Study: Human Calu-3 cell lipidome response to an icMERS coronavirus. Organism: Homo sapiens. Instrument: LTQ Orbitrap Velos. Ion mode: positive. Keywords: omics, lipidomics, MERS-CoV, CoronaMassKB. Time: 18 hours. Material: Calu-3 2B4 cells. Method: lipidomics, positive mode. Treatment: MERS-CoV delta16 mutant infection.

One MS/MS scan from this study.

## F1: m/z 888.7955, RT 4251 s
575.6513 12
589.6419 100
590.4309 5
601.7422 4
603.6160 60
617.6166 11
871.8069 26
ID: The ion is C56H106NO6+. A better scan would help confirm this.
